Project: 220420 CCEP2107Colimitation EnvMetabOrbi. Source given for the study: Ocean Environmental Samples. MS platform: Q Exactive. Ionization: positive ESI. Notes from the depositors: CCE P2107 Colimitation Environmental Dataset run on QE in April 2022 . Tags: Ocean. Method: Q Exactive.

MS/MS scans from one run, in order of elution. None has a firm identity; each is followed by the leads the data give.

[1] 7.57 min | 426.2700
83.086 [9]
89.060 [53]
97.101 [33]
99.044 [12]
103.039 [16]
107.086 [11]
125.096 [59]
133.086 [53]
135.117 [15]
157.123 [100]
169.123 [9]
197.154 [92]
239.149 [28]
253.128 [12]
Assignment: Ion formula probably C19H40NO9+. Confidence 0.53.
Peak assignments: 83.086 C6H11+ | 89.060 C4H9O2+ | 97.101 C7H13+ | 99.044 C5H7O2+ | 103.039 C4H7O3+ | 107.086 C8H11+ | 125.096 C8H13O+ | 133.086 C6H13O3+ | 135.117 C10H15+ | 157.123 C9H17O2+ | 169.123 C10H17O2+ | 197.154 C12H21O2+ | 239.149 C10H23O6+ | 253.128 C10H21O7+

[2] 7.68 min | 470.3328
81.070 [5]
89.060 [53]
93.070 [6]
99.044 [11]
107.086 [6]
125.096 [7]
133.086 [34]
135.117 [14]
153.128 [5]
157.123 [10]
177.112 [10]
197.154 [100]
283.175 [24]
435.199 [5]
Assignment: Ion formula probably C22H48NO9+. The call may need more than this one scan. Confidence 0.67.
Peak assignments: 81.070 C6H9+ | 89.060 C4H9O2+ | 93.070 C7H9+ | 99.044 C5H7O2+ | 107.086 C8H11+ | 125.096 C8H13O+ | 133.086 C6H13O3+ | 135.117 C10H15+ | 153.128 C10H17O+ | 157.123 C9H17O2+ | 177.112 C8H17O4+ | 197.154 C12H21O2+ | 283.175 C12H27O7+

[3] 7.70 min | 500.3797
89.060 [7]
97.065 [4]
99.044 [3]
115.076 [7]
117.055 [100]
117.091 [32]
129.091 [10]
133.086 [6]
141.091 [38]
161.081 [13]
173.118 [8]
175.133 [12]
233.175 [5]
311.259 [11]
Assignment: Likely PPG (8), CC(O)COC(C)COC(C)COC(C)COC(C)COC(C)COC(C)COC(C)CO or a close isomer (C24H50O9, [M+NH4]+). Confidence 0.79.
Structure candidates for C24H50O9 [M+NH4]+, most likely first: PPG (8), CC(O)COC(C)COC(C)COC(C)COC(C)COC(C)COC(C)COC(C)CO, p=29% | something else, p=71%
Peak assignments: 89.060 C4H9O2+ | 115.076 C6H11O2+ | 117.055 C5H9O3+ | 117.091 C6H13O2+ | 129.091 C7H13O2+ | 133.086 C6H13O3+ | 141.091 C8H13O2+ | 161.081 C7H13O4+ | 173.118 C9H17O3+ | 175.133 C9H19O3+ | 233.175 C12H25O4+

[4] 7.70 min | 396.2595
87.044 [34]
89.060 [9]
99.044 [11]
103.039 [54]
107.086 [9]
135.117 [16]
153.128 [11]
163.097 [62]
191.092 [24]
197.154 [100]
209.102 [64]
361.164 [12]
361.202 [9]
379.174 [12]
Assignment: C18H38NO8+; most likely C18H34O8 as [M+NH4]+. No structure assigned. Confidence 0.73.
Peak assignments: 87.044 C4H7O2+ | 89.060 C4H9O2+ | 99.044 C5H7O2+ | 103.039 C4H7O3+ | 107.086 C8H11+ | 135.117 C10H15+ | 153.128 C10H17O+ | 163.097 C7H15O4+ | 191.092 C8H15O5+ | 197.154 C12H21O2+ | 209.102 C8H17O6+

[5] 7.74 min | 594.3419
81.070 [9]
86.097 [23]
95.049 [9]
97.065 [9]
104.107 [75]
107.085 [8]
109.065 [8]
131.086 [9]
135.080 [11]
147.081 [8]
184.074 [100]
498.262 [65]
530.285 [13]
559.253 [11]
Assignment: Fragments with one fitting formula: 135.080 C9H11O+, 131.086 C10H11+, 109.065 C7H9O+, 107.085 C8H11+, 104.107 C5H14NO+, 97.065 C6H9O+, 95.049 C6H7O+, 86.097 C5H12N+, 81.070 C6H9+. Often a marker: 104.107 (choline); isomers are possible. Formula candidates: C35H48NO7+ 0.16. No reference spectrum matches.

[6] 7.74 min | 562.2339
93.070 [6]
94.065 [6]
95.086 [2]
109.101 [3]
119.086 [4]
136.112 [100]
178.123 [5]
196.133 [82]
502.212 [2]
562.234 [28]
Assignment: Formula candidates: C21H40NO16+ 0.61; C34H32N3O5+ 0.21. Assuming C21H40NO16+: fragment formulas: 196.133 C11H18NO2+, 178.123 C11H16NO+, 119.086 C9H11+, 93.070 C7H9+. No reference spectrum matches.

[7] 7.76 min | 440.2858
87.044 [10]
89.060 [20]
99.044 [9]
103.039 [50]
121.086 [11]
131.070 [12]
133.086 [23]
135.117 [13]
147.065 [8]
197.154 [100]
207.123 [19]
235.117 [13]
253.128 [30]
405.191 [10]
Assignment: C20H42NO9+; most likely C20H38O9 as [M+NH4]+. No structure assigned. Confidence 0.78.
Peak assignments: 87.044 C4H7O2+ | 89.060 C4H9O2+ | 99.044 C5H7O2+ | 103.039 C4H7O3+ | 121.086 C5H13O3+ | 131.070 C6H11O3+ | 133.086 C6H13O3+ | 135.117 C10H15+ | 147.065 C6H11O4+ | 197.154 C12H21O2+ | 207.123 C9H19O5+ | 235.117 C10H19O6+ | 253.128 C10H21O7+

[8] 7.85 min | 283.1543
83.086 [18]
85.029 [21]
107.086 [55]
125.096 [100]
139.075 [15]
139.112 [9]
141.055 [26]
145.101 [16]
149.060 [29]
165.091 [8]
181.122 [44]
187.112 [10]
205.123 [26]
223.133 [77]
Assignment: C15H23O5+; most likely C15H22O5 as [M+H]+. No structure assigned. Confidence 0.89.
Peak assignments: 83.086 C6H11+ | 85.029 C4H5O2+ | 107.086 C8H11+ | 125.096 C8H13O+ | 139.075 C8H11O2+ | 139.112 C9H15O+ | 141.055 C7H9O3+ | 145.101 C11H13+ | 149.060 C9H9O2+ | 165.091 C10H13O2+ | 181.122 C11H17O2+ | 187.112 C13H15O+ | 205.123 C13H17O2+ | 223.133 C13H19O3+

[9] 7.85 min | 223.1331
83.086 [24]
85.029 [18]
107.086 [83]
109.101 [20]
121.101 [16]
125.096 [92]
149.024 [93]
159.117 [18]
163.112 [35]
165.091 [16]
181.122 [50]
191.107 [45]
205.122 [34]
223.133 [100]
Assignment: The ion is C13H19O3+. Confidence 1.00.
Peak assignments: 83.086 C6H11+ | 85.029 C4H5O2+ | 107.086 C8H11+ | 109.101 C8H13+ | 121.101 C9H13+ | 125.096 C8H13O+ | 159.117 C12H15+ | 163.112 C11H15O+ | 165.091 C10H13O2+ | 181.122 C11H17O2+ | 191.107 C12H15O2+ | 205.122 C13H17O2+ | 223.133 precursor

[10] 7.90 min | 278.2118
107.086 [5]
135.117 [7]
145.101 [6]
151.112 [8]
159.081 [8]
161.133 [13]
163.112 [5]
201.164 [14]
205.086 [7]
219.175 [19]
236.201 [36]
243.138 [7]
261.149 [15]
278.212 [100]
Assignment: C17H28NO2+; most likely C17H27NO2 as [M+H]+. No structure assigned. Confidence 0.90.
Peak assignments: 107.086 C8H11+ | 135.117 C10H15+ | 145.101 C11H13+ | 151.112 C10H15O+ | 161.133 C12H17+ | 163.112 C11H15O+ | 201.164 C15H21+ | 219.175 C15H23O+ | 236.201 C15H26NO+ | 278.212 precursor

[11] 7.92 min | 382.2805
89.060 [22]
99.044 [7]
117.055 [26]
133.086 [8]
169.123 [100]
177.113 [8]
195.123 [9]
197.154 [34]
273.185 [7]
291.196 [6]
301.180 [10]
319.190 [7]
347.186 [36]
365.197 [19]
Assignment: C18H40NO7+; most likely C18H36O7 as [M+NH4]+. No structure assigned. Confidence 0.84.
Peak assignments: 89.060 C4H9O2+ | 99.044 C5H7O2+ | 117.055 C5H9O3+ | 133.086 C6H13O3+ | 169.123 C10H17O2+ | 177.113 C8H17O4+ | 195.123 C8H19O5+ | 197.154 C12H21O2+

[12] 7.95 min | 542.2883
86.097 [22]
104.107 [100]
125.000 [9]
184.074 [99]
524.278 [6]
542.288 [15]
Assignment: Formula candidates: C27H45NO8P+ 0.87. Assuming C27H45NO8P+: assigned ions: 524.278 C27H43NO7P+, 184.074 C5H15NO4P+, 125.000 C2H6O4P+, 104.107 C5H14NO+, 86.097 C5H12N+. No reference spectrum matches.

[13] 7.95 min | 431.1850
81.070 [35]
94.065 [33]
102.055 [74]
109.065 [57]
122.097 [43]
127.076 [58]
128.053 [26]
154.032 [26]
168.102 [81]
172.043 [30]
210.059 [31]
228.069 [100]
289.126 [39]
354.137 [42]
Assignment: Ion formula probably C19H31N2O7S+. Confidence 0.64.
Peak assignments: 81.070 C6H9+ | 94.065 C6H8N+ | 102.055 C4H8NO2+ | 109.065 C7H9O+ | 122.097 C8H12N+ | 127.076 C7H11O2+ | 128.053 C6H10NS+ | 154.032 C7H8NOS+ | 168.102 C9H14NO2+ | 172.043 C7H10NO2S+ | 210.059 C10H12NO2S+ | 228.069 C10H14NO3S+ | 289.126 C17H21O2S+ | 354.137 C17H24NO5S+

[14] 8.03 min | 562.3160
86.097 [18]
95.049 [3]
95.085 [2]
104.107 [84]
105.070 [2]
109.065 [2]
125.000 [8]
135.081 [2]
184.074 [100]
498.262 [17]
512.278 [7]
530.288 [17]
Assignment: Fragments with one fitting formula: 104.107 C5H14NO+, 86.097 C5H12N+. Often a marker: 104.107 (choline); isomers are possible. Formula candidates: C27H49NO9P+ 0.09. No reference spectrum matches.

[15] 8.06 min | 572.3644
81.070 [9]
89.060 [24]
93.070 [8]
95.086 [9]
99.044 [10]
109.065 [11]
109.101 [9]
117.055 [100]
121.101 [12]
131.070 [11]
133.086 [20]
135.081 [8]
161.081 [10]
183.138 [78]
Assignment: C26H54NO12+; most likely C26H50O12 as [M+NH4]+. No structure assigned. This scan alone may not settle the call. Confidence 0.89.
Peak assignments: 81.070 C6H9+ | 89.060 C4H9O2+ | 93.070 C7H9+ | 95.086 C7H11+ | 99.044 C5H7O2+ | 109.065 C7H9O+ | 109.101 C8H13+ | 117.055 C5H9O3+ | 121.101 C9H13+ | 131.070 C6H11O3+ | 133.086 C6H13O3+ | 135.081 C9H11O+ | 161.081 C7H13O4+ | 183.138 C11H19O2+

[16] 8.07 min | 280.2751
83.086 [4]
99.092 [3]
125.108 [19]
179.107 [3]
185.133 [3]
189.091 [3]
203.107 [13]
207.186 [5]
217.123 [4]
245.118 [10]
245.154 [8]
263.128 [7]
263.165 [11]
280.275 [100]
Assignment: Fragments with one fitting formula: 125.108 C7H13N2+, 99.092 C5H11N2+, 83.086 C6H11+. No formula scored well. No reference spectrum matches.

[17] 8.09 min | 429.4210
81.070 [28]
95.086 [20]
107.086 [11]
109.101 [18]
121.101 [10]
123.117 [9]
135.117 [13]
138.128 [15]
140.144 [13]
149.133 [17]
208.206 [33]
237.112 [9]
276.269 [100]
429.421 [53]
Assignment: [M+H]+ of C29H52N2; a weak lead is CC(C)=CCNCCCCN(CC=C(C)C)CC1C(C)=CCC2C(C)(C)CCCC12C or something close to it. Confidence 0.51.
Structure candidates for C29H52N2 [M+H]+, most likely first: CC(C)=CCNCCCCN(CC=C(C)C)CC1C(C)=CCC2C(C)(C)CCCC12C, p=19% | CC(C)=CCCC(C)=CCCC(C)=CCNCCCCNCC=C(C)CCC=C(C)C (in silico), p=10% | something else, p=71%
Peak assignments: 81.070 C6H9+ | 95.086 C7H11+ | 107.086 C8H11+ | 109.101 C8H13+ | 121.101 C9H13+ | 123.117 C9H15+ | 135.117 C10H15+ | 138.128 C9H16N+ | 140.144 C9H18N+ | 149.133 C11H17+ | 208.206 C14H26N+ | 276.269 C19H34N+ | 429.421 precursor

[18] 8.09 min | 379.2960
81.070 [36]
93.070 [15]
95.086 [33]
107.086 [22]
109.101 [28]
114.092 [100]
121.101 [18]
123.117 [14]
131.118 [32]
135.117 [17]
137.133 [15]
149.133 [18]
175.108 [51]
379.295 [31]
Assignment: C22H39N2O3+; most likely C22H38N2O3 as [M+H]+. No structure assigned. Confidence 0.90.
Peak assignments: 81.070 C6H9+ | 93.070 C7H9+ | 95.086 C7H11+ | 107.086 C8H11+ | 109.101 C8H13+ | 114.092 C6H12NO+ | 121.101 C9H13+ | 123.117 C9H15+ | 131.118 C6H15N2O+ | 135.117 C10H15+ | 137.133 C10H17+ | 149.133 C11H17+ | 175.108 C7H15N2O3+ | 379.295 precursor

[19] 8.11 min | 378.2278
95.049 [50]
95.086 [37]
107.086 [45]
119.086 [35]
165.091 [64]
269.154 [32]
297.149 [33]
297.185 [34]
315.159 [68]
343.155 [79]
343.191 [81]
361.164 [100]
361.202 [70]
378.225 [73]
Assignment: Losses from the precursor: NH3 to 361.202, H2O + NH3 to 343.191. Fragments with one fitting formula: 165.091 C10H13O2+, 119.086 C9H11+, 107.086 C8H11+, 95.086 C7H11+, 95.049 C6H7O+. No formula scored well. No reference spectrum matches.

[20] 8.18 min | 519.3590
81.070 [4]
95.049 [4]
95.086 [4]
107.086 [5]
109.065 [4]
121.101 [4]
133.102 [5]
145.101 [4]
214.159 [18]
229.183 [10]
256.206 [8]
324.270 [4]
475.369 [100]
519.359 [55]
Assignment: Ion formula probably C33H47N2O3+. Confidence 0.86.
Peak assignments: 95.086 C7H11+ | 107.086 C8H11+ | 121.101 C9H13+ | 133.102 C10H13+ | 145.101 C11H13+ | 214.159 C15H20N+ | 256.206 C18H26N+ | 475.369 C32H47N2O+ | 519.359 precursor

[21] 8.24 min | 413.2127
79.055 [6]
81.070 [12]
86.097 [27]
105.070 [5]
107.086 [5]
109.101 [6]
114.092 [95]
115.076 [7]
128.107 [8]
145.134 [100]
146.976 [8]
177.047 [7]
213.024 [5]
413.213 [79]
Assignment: Fragments with one fitting formula: 145.134 C7H17N2O+, 128.107 C7H14NO+, 115.076 C6H11O2+, 114.092 C6H12NO+, 109.101 C8H13+, 86.097 C5H12N+, 81.070 C6H9+, 79.055 C6H7+. Often a marker: 86.097 (leucine or isoleucine immonium); isomers are possible. No formula scored well. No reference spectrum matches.

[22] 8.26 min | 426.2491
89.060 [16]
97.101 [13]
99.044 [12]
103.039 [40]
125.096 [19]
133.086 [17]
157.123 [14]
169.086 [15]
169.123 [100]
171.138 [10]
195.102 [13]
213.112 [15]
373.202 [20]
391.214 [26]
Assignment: C22H36NO7+; most likely C22H32O7 as [M+NH4]+. No structure assigned. This scan alone may not settle the call. Confidence 0.90.
Peak assignments: 89.060 C4H9O2+ | 97.101 C7H13+ | 99.044 C5H7O2+ | 103.039 C4H7O3+ | 125.096 C8H13O+ | 133.086 C6H13O3+ | 157.123 C9H17O2+ | 169.086 C9H13O3+ | 169.123 C10H17O2+ | 171.138 C10H19O2+ | 195.102 C11H15O3+ | 213.112 C11H17O4+ | 373.202 C22H29O5+

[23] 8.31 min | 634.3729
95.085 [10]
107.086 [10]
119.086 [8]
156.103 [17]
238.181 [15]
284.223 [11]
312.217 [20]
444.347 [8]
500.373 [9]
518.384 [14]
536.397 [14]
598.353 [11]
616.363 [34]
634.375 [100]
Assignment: Losses from the precursor: H2O to 616.363, 2 H2O to 598.353, H3PO4 to 536.397. Fragments with one fitting formula: 156.103 C8H14NO2+, 119.086 C9H11+, 107.086 C8H11+, 95.085 C7H11+. No formula scored well. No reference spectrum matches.

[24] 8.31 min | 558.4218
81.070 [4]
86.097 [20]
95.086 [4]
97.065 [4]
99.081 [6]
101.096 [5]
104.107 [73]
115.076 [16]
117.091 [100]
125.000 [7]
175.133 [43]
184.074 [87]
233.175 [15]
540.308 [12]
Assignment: Fragments with one fitting formula: 117.091 C6H13O2+, 115.076 C6H11O2+, 104.107 C5H14NO+, 99.081 C6H11O+, 86.097 C5H12N+. Often a marker: 104.107 (choline); isomers are possible. No formula scored well. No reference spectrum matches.

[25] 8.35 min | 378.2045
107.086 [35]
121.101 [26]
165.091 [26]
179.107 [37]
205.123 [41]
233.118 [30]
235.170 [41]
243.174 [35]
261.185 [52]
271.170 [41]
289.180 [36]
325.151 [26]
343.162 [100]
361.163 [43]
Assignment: Ion formula probably C18H33ClNO5+. Confidence 0.76.
Peak assignments: 107.086 C8H11+ | 121.101 C9H13+ | 165.091 C10H13O2+ | 179.107 C11H15O2+ | 205.123 C13H17O2+ | 235.170 C15H23O2+ | 243.174 C17H23O+ | 261.185 C17H25O2+

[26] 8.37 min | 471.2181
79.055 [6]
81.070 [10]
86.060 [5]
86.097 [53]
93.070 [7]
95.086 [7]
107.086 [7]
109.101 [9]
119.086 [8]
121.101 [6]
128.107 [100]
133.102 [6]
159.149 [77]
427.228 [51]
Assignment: Losses from the precursor: CO2 to 427.228. Fragments with one fitting formula: 159.149 C8H19N2O+, 133.102 C10H13+, 128.107 C7H14NO+, 121.101 C9H13+, 119.086 C9H11+, 109.101 C8H13+, 107.086 C8H11+, 95.086 C7H11+, 93.070 C7H9+, 86.097 C5H12N+, 86.060 C4H8NO+, 81.070 C6H9+, 79.055 C6H7+. Often a marker: 86.097 (leucine or isoleucine immonium); isomers are possible. Formula candidates: C18H35N2O12+ 0.14. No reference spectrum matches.

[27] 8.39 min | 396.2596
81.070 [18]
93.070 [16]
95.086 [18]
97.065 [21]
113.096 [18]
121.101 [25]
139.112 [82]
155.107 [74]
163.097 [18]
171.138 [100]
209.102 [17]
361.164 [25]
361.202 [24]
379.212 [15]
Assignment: Ion formula probably C18H38NO8+. Confidence 0.56.
Peak assignments: 81.070 C6H9+ | 93.070 C7H9+ | 95.086 C7H11+ | 97.065 C6H9O+ | 113.096 C7H13O+ | 121.101 C9H13+ | 139.112 C9H15O+ | 155.107 C9H15O2+ | 163.097 C7H15O4+ | 171.138 C10H19O2+ | 209.102 C8H17O6+

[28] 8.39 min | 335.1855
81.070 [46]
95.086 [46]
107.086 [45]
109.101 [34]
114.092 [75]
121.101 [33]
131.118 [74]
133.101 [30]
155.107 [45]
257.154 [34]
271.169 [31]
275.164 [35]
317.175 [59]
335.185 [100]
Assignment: The ion is C19H27O5+. Confidence 0.99.
Peak assignments: 81.070 C6H9+ | 95.086 C7H11+ | 107.086 C8H11+ | 109.101 C8H13+ | 121.101 C9H13+ | 133.101 C10H13+ | 155.107 C9H15O2+ | 257.154 C17H21O2+ | 271.169 C18H23O2+ | 275.164 C17H23O3+ | 317.175 C19H25O4+ | 335.185 precursor

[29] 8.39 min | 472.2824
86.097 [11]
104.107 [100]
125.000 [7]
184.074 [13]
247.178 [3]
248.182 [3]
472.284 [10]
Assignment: Formula candidates: C24H43NO6P+ 0.68. If right, neutral C24H42NO6P, [M+H]+. Assuming C24H43NO6P+: peaks explained: 184.074 C5H15NO4P+, 125.000 C2H6O4P+, 104.107 C5H14NO+, 86.097 C5H12N+. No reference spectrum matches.
